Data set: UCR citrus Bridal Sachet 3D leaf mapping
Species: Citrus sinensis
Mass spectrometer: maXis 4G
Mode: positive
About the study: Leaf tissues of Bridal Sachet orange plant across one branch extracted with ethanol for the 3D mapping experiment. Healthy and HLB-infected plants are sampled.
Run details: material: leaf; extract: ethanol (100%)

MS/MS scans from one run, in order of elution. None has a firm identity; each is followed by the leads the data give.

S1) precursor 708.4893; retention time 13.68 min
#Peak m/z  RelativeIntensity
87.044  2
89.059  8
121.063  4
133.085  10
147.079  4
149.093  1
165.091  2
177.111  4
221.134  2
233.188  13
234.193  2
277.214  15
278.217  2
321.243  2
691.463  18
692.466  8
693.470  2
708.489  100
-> Neutral losses: NH3 to 691.463. Assigned ions: 691.463 C36H67O12+, 277.214 C18H29O2+. [M+NH4]+ of C36H66O12; best candidate, uncertain: Octoxynol-11, CC(C)(C)CC(C)(C)c1ccc(OCCOCCOCCOCCOCCOCCOCCOCCOCCOCCOCCO)cc1.
Structure candidates for C36H66O12 [M+NH4]+, most likely first: Octoxynol-11, CC(C)(C)CC(C)(C)c1ccc(OCCOCCOCCOCCOCCOCCOCCOCCOCCOCCOCCO)cc1: 0.52; CCCCCCCCc1ccc(OCCOCCOCCOCCOCCOCCOCCOCCOCCOCCOCCO)cc1: 0.11; none of these: 0.37

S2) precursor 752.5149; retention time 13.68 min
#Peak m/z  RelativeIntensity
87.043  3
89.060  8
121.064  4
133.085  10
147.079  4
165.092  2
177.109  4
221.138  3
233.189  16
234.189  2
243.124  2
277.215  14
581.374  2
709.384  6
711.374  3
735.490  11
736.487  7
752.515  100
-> Neutral losses: NH3 to 735.490. Fragments: 735.490 C38H71O13+, 277.215 C18H29O2+, 233.189 C16H25O+, 133.085 C6H13O3+. Ion formula probably C38H74NO13+.

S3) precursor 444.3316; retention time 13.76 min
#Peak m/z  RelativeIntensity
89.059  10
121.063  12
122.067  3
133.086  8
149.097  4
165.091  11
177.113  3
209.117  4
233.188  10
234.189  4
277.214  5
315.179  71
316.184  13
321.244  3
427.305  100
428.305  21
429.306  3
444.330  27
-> Neutral losses: NH3 to 427.305. Likely CC(C)(C)CC(C)(C)c1ccc(OCCOCCOCCOCCOCCO)cc1 (C24H42O6, [M+NH4]+). Likely class: Benzene and substituted derivatives.
Structure candidates for C24H42O6 [M+NH4]+, most likely first: CC(C)(C)CC(C)(C)c1ccc(OCCOCCOCCOCCOCCO)cc1: 0.75; CCCCCC(C)(C)c1ccc(OCCOCCOCCOCCOCCO)cc1: 0.05; none of these: 0.20

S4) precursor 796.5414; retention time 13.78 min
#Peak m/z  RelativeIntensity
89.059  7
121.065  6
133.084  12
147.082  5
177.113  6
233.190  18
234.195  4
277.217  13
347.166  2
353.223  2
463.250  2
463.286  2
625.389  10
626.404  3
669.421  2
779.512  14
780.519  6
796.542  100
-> Neutral losses: NH3 to 779.512. [M+NH4]+ of C40H74O14; best candidate, uncertain: Triton X-100.13, CC(C)(C)CC(C)(C)c1ccc(OCCOCCOCCOCCOCCOCCOCCOCCOCCOCCOCCOCCOCCO)cc1.
Structure candidates for C40H74O14 [M+NH4]+, most likely first: Triton X-100.13, CC(C)(C)CC(C)(C)c1ccc(OCCOCCOCCOCCOCCOCCOCCOCCOCCOCCOCCOCCOCCO)cc1: 0.52; CCCCCCCCc1ccc(OCCOCCOCCOCCOCCOCCOCCOCCOCCOCCOCCOCCOCCO)cc1: 0.10; none of these: 0.38

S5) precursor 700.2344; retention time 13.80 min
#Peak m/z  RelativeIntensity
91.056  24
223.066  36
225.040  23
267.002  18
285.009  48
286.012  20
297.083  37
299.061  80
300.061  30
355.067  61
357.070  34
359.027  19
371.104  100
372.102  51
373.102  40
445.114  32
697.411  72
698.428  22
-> Likely siloxane background ion. A better scan would help confirm this.

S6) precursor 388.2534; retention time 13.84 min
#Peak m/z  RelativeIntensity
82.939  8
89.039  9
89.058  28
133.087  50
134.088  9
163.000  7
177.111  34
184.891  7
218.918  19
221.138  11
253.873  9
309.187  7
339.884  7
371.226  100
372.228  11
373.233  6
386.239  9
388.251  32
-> Neutral losses: NH3 to 371.226. Ion formula probably C16H38NO9+. A better scan would help confirm this.

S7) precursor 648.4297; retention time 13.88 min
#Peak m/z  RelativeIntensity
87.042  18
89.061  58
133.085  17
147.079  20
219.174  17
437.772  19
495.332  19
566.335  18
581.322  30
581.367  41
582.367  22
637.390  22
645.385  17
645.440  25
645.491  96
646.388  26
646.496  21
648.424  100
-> Ion formula probably C33H62NO11+. The call may need more than this one scan. Much of the strong signal is not assigned to this ion.

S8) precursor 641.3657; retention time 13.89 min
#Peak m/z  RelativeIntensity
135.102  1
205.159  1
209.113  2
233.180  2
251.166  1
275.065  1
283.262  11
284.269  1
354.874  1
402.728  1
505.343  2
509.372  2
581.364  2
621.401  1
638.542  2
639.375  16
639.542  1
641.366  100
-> Ion formula C32H58KO10+; adduct and structure open. Another ion of the same compound would help confirm this.

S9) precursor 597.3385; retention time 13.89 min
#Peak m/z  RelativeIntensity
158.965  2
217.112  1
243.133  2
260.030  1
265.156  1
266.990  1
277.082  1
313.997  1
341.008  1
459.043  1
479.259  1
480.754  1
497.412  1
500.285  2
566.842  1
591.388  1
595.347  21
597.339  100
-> Ion formula C30H54KO9+; adduct and structure open. Another ion of the same compound would help confirm this.

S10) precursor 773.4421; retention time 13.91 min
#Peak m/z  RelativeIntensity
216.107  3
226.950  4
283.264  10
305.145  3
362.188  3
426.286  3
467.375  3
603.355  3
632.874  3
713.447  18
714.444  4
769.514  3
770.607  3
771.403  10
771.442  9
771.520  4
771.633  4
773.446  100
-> Ion formula probably C41H66NaO12+. A better scan would help confirm this.

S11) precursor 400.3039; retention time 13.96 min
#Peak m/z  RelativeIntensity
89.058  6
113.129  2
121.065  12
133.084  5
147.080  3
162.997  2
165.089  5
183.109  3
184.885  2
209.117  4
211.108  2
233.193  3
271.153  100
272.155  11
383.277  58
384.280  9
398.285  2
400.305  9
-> Neutral losses: NH3 to 383.277. [M+NH4]+ of C22H38O5; best candidate, uncertain: Triton X-45(n=4), CC(C)(C)CC(C)(C)c1ccc(OCCOCCOCCOCCO)cc1. Likely class: Benzene and substituted derivatives.
Structure candidates for C22H38O5 [M+NH4]+, most likely first: Triton X-45(n=4), CC(C)(C)CC(C)(C)c1ccc(OCCOCCOCCOCCO)cc1: 0.67; CCCCCC(C)(C)c1ccc(OCCOCCOCCOCCO)cc1: 0.03; none of these: 0.30

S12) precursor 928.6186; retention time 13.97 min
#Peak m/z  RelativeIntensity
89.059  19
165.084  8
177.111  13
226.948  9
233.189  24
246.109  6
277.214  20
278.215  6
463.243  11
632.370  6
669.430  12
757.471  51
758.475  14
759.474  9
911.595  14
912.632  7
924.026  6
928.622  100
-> Neutral losses: NH3 to 911.595. Small ions: 89.059 C4H9O2+. Often a marker: 89.059 (polyethylene glycol unit); isomers are possible.

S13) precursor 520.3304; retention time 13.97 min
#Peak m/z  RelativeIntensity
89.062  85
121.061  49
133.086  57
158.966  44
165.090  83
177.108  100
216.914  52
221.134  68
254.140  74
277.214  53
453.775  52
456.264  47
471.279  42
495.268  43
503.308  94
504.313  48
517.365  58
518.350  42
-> Main product ions: 503.308 C22H47O12+, 165.090 C10H13O2+. Ion formula probably C22H50NO12+.

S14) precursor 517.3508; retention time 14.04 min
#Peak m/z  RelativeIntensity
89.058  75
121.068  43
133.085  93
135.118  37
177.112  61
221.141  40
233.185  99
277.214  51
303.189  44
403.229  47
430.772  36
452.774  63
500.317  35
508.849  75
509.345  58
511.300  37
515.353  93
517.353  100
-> Ion formula probably C28H51O8+. The selected precursor is its M+2 isotope peak.

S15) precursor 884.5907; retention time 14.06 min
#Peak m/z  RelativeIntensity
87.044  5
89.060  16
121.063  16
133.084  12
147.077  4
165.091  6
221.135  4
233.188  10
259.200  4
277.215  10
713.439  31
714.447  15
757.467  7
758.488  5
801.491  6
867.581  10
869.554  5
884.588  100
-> Small ions: 89.060 C4H9O2+, 87.044 C4H7O2+. Often a marker: 89.060 (polyethylene glycol unit); isomers are possible.

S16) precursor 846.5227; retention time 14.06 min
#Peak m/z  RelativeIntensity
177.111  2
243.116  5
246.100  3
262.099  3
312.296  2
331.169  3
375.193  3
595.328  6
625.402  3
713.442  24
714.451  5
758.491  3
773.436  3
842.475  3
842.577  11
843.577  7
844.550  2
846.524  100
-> Ion formula C36H80NO20+; adduct and structure open. Another ion of the same compound would help confirm this.

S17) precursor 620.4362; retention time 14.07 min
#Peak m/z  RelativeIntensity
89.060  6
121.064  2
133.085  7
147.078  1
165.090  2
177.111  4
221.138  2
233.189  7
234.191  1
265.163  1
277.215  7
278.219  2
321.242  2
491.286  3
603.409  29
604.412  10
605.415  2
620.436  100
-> Neutral losses: NH3 to 603.409. [M+NH4]+ of C32H58O10; best candidate, uncertain: Igepal CA, CC(C)(C)CC(C)(C)c1ccc(OCCOCCOCCOCCOCCOCCOCCOCCOCCO)cc1. Likely class: Benzene and substituted derivatives.
Structure candidates for C32H58O10 [M+NH4]+, most likely first: Igepal CA, CC(C)(C)CC(C)(C)c1ccc(OCCOCCOCCOCCOCCOCCOCCOCCOCCO)cc1: 0.60; CCCCCCCCc1ccc(OCCOCCOCCOCCOCCOCCOCCOCCOCCO)cc1: 0.13; none of these: 0.27

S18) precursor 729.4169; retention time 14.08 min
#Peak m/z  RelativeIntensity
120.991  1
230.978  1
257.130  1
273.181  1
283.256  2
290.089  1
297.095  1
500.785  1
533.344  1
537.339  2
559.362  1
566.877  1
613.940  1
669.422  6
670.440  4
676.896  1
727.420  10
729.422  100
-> Ion formula C36H66KO12+; adduct and structure open. Another ion of the same compound would help confirm this.

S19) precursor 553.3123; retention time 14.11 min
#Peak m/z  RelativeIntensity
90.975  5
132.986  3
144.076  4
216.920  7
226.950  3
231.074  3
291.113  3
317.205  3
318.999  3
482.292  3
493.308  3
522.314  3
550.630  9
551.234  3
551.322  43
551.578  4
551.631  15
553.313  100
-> Ion formula C28H50KO8+; adduct and structure open. Another ion of the same compound would help confirm this.

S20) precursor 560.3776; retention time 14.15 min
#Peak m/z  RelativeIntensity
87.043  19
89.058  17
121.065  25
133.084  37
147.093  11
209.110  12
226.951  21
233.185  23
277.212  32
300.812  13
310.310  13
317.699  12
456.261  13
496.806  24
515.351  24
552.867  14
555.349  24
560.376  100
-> Ion formula probably C29H54NO9+. The call may need more than this one scan.

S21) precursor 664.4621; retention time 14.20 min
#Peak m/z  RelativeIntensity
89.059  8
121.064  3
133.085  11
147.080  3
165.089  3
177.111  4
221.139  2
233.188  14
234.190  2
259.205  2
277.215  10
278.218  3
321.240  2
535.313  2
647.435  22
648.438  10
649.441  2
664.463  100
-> Neutral losses: NH3 to 647.435. [M+NH4]+ of C34H62O11; best candidate, uncertain: Oxtoxynol-10, CC(C)(C)CC(C)(C)c1ccc(OCCOCCOCCOCCOCCOCCOCCOCCOCCOCCO)cc1. Likely class: Benzene and substituted derivatives.
Structure candidates for C34H62O11 [M+NH4]+, most likely first: Oxtoxynol-10, CC(C)(C)CC(C)(C)c1ccc(OCCOCCOCCOCCOCCOCCOCCOCCOCCOCCO)cc1: 0.60; CCCCCCCCc1ccc(OCCOCCOCCOCCOCCOCCOCCOCCOCCOCCO)cc1: 0.10; CCCCCC(C)(C)c1ccc(OCCOCCOCCOCCOCCOCCOCCOCCOCCOCCO)cc1: 0.04; none of these: 0.26

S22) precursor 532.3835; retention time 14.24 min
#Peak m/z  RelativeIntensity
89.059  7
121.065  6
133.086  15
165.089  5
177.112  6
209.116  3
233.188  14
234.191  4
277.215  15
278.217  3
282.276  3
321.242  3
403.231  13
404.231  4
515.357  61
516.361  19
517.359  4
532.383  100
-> Neutral losses: NH3 to 515.357. Likely CC(C)(C)CC(C)(C)c1ccc(OCCOCCOCCOCCOCCOCCOCCO)cc1 (C28H50O8, [M+NH4]+).
Structure candidates for C28H50O8 [M+NH4]+, most likely first: CC(C)(C)CC(C)(C)c1ccc(OCCOCCOCCOCCOCCOCCOCCO)cc1: 0.76; CCCCCC(C)(C)c1ccc(OCCOCCOCCOCCOCCOCCOCCO)cc1: 0.04; none of these: 0.20

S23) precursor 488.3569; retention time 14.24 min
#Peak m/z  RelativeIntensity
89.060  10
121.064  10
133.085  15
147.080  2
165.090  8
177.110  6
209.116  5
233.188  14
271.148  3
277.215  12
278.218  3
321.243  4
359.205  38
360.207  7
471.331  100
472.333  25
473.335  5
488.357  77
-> Neutral losses: NH3 to 471.331. Likely CC(C)(C)CC(C)(C)c1ccc(OCCOCCOCCOCCOCCOCCO)cc1 (C26H46O7, [M+NH4]+). Likely class: Benzene and substituted derivatives.
Structure candidates for C26H46O7 [M+NH4]+, most likely first: CC(C)(C)CC(C)(C)c1ccc(OCCOCCOCCOCCOCCOCCO)cc1: 0.77; none of these: 0.23

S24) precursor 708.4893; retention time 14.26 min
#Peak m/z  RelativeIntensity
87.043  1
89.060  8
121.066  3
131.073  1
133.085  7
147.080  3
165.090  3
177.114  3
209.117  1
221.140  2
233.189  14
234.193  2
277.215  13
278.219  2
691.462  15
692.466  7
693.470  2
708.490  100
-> Neutral losses: NH3 to 691.462. [M+NH4]+ of C36H66O12; best candidate, uncertain: Octoxynol-11, CC(C)(C)CC(C)(C)c1ccc(OCCOCCOCCOCCOCCOCCOCCOCCOCCOCCOCCO)cc1.
Structure candidates for C36H66O12 [M+NH4]+, most likely first: Octoxynol-11, CC(C)(C)CC(C)(C)c1ccc(OCCOCCOCCOCCOCCOCCOCCOCCOCCOCCOCCO)cc1: 0.52; CCCCCCCCc1ccc(OCCOCCOCCOCCOCCOCCOCCOCCOCCOCCOCCO)cc1: 0.11; none of these: 0.37

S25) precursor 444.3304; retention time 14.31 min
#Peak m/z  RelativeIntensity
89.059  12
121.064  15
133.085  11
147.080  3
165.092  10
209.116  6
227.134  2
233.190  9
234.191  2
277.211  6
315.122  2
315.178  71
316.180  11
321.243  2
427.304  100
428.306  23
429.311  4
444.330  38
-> Neutral losses: NH3 to 427.304. Likely CC(C)(C)CC(C)(C)c1ccc(OCCOCCOCCOCCOCCO)cc1 (C24H42O6, [M+NH4]+).
Structure candidates for C24H42O6 [M+NH4]+, most likely first: CC(C)(C)CC(C)(C)c1ccc(OCCOCCOCCOCCOCCO)cc1: 0.75; CCCCCC(C)(C)c1ccc(OCCOCCOCCOCCOCCO)cc1: 0.05; none of these: 0.20
